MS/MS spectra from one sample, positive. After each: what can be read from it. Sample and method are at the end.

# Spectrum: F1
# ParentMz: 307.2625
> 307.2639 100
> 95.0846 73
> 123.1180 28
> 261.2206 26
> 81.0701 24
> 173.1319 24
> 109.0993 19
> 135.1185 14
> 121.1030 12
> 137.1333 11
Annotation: Ion formula C20H35O2+; adduct and structure open. A better scan would help confirm this. Eluted at 9.1 min.

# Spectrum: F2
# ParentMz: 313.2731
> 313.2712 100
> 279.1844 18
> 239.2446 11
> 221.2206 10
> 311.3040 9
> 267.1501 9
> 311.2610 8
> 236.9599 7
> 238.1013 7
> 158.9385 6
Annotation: Best ion formula, uncertain: C19H37O3+. Eluted at 9.2 min.

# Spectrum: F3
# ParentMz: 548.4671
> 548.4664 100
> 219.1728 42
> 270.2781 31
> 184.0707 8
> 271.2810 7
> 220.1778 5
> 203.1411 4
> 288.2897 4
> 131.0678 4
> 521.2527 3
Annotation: Formula candidates: C34H62NO4+ 0.30. Eluted at 9.2 min.

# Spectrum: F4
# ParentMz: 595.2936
> 595.2912 100 [C35H39N4O5+ precursor]
> 535.2699 14 [C33H35N4O3+]
> 448.2244 8 [C31H30NO2+]
> 433.2042 6 [C30H27NO2+•]
> 536.2714 6
> 447.2186 6 [C29H27N4O+]
> 520.2455 4 [C34H34NO4+]
> 463.2524 4
> 521.2515 4 [C32H33N4O3+]
> 462.2427 3 [C32H32NO2+]
Annotation: Best ion formula, uncertain: C35H39N4O5+. (p = 0.56). Eluted at 9.2 min.

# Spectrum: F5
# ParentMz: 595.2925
> 595.2914 100 [C35H39N4O5+ precursor]
> 535.2684 13 [C33H35N4O3+]
> 447.2175 6 [C29H27N4O+]
> 462.2411 6 [C32H32NO2+]
> 463.2508 5 [C32H33NO2+•]
> 521.2579 4
> 566.2524 4 [C33H34N4O5+•]
> 433.2000 4
> 536.2745 4
> 448.2233 4
Annotation: Best ion formula, uncertain: C35H39N4O5+. A better scan would help confirm this. (p = 0.70). Eluted at 9.2 min.

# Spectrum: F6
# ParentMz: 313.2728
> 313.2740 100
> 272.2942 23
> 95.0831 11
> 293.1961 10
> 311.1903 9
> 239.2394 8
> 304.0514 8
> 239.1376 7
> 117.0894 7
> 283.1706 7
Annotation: Best ion formula, uncertain: C19H37O3+. Eluted at 9.2 min.

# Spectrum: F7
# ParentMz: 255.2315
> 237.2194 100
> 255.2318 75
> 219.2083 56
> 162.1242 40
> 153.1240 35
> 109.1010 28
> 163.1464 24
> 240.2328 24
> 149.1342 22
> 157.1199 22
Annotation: Ion formula C16H31O2+; adduct and structure open. Eluted at 9.2 min.

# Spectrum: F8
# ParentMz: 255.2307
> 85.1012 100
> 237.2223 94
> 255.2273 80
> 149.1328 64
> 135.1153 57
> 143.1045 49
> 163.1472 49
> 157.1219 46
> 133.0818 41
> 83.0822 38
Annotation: Ion formula C16H31O2+; adduct and structure open. Eluted at 9.2 min.

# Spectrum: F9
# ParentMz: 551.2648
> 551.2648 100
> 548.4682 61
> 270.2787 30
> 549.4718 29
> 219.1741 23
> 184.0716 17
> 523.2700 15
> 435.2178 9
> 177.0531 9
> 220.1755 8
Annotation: Neutral losses: CO to 523.2700. Eluted at 9.2 min.

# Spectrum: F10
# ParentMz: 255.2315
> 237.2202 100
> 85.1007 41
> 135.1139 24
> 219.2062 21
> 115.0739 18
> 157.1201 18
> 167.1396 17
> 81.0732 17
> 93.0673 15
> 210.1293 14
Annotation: Ion formula C16H31O2+; adduct and structure open. Eluted at 9.2 min.

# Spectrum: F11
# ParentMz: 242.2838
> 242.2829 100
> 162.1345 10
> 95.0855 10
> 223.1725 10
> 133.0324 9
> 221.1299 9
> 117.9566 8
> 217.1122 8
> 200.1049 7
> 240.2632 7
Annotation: Best ion formula, uncertain: C16H36N+. Eluted at 9.2 min.

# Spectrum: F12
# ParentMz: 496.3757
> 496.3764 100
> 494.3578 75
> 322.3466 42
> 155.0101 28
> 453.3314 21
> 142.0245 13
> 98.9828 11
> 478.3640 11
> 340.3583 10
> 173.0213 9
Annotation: Ion formula C25H55NO6P+; adduct and structure open. Eluted at 9.3 min.

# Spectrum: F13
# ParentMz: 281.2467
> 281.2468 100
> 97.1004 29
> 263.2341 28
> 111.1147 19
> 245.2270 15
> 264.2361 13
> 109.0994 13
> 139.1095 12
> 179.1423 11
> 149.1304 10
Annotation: Ion formula C18H33O2+; adduct and structure open. A better scan would help confirm this. Eluted at 9.3 min.

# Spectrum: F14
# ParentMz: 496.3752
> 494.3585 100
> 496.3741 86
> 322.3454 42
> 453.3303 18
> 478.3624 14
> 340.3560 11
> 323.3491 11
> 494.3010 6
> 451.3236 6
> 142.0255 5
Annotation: Ion formula C25H55NO6P+; adduct and structure open. Eluted at 9.3 min.

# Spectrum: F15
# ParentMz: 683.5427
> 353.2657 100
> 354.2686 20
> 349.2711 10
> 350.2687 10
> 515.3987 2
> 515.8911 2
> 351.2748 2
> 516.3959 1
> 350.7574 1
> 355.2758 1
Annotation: Best ion formula, uncertain: C38H76NaO8+. (p = 0.65). Eluted at 9.3 min.

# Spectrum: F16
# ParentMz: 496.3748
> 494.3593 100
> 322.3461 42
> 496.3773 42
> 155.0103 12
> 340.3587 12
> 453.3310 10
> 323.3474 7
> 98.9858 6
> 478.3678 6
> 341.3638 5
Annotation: Ion formula C25H55NO6P+; adduct and structure open. Eluted at 9.3 min.

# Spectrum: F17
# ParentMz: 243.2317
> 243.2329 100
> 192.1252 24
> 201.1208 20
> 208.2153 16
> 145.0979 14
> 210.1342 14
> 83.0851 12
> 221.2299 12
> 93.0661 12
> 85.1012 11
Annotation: Best ion formula, uncertain: C15H31O2+. May be an in-source fragment. Eluted at 9.3 min.

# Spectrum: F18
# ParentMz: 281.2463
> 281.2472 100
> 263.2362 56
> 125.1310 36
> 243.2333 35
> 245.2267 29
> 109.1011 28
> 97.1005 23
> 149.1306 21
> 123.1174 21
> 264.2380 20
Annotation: Ion formula C18H33O2+; adduct and structure open. Eluted at 9.4 min.

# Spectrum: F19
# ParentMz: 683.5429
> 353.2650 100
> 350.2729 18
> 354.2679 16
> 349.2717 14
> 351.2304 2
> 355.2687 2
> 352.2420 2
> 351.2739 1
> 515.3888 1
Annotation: Best ion formula, uncertain: C38H76NaO8+. (p = 0.65). Eluted at 9.4 min.

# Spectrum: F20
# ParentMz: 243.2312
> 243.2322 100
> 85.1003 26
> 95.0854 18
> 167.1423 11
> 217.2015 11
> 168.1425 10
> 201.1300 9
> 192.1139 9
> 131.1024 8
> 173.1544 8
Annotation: Ion C15H31O2+, likely [M+H]+ of C15H30O2; structure open. Eluted at 9.4 min.

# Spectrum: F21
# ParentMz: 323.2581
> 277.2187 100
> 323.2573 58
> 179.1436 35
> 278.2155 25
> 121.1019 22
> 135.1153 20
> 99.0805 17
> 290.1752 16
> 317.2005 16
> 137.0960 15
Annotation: Best ion formula, uncertain: C20H35O3+. Eluted at 9.4 min.

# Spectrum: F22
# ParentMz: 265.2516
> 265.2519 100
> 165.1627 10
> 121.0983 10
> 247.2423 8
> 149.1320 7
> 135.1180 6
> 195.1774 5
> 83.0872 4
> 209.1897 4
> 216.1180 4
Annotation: Ion formula C18H33O+; adduct and structure open. Eluted at 9.4 min.

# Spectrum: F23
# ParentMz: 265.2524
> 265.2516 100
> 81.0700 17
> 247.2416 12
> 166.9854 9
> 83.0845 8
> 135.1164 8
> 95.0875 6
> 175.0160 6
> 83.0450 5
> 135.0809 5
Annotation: Ion formula C18H33O+; adduct and structure open. Eluted at 9.5 min.

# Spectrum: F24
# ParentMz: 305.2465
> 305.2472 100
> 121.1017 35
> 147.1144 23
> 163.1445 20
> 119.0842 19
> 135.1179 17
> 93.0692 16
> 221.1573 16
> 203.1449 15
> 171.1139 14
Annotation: Ion formula C20H33O2+; adduct and structure open. Eluted at 9.5 min.

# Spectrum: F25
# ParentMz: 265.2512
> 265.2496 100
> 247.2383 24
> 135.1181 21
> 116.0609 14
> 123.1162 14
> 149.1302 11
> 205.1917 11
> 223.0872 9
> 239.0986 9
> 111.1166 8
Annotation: Best ion formula, uncertain: C18H33O+. Eluted at 9.5 min.

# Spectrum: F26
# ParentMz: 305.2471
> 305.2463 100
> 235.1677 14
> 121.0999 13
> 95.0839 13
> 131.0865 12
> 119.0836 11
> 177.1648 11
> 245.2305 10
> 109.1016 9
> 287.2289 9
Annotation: Ion formula C20H33O2+; adduct and structure open. A better scan would help confirm this. Eluted at 9.5 min.

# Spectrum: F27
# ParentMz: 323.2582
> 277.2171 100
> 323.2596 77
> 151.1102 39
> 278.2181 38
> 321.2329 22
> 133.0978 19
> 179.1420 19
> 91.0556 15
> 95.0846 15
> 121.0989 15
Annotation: Neutral losses: C2H6O to 277.2171. Small ions: 95.0846 C7H11+. Eluted at 9.5 min.

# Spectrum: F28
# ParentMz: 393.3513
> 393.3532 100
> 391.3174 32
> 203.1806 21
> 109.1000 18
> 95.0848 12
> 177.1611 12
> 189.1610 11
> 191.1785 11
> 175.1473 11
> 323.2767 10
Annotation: Small ions: 109.1000 C8H13+, 95.0848 C7H11+. Eluted at 9.5 min.

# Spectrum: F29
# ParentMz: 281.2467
> 263.2357 100 [C18H31O+]
> 281.2460 38 [C18H33O2+ precursor]
> 245.2261 36 [C18H29+]
> 97.1008 31 [C7H13+]
> 83.0840 31
> 111.1161 23 [C8H15+]
> 125.1315 20 [C9H17+]
> 151.1109 18 [C10H15O+]
> 264.2402 16
> 81.0701 16 [C6H9+]
Annotation: Ion C18H33O2+, likely [M+H]+ of C18H32O2; structure open. Likely class: Fatty Acyls. (p = 0.83). Eluted at 9.5 min.

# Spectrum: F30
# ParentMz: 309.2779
> 263.2352 100 [C18H31O+]
> 309.2787 65 [C20H37O2+ precursor]
> 245.2258 52 [C18H29+]
> 109.1009 27 [C8H13+]
> 97.1011 25 [C7H13+]
> 81.0696 24 [C6H9+]
> 95.0850 24 [C7H11+]
> 111.1157 22 [C8H15+]
> 123.1157 19 [C9H15+]
> 147.1139 18
Annotation: Tentatively the lipid FA 18:2 ethyl ester (C20H36O2, [M+H]+). (p = 0.50). Eluted at 9.5 min.

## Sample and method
Organism: Mus musculus
Instrument: maXis
Material: feces
Dataset: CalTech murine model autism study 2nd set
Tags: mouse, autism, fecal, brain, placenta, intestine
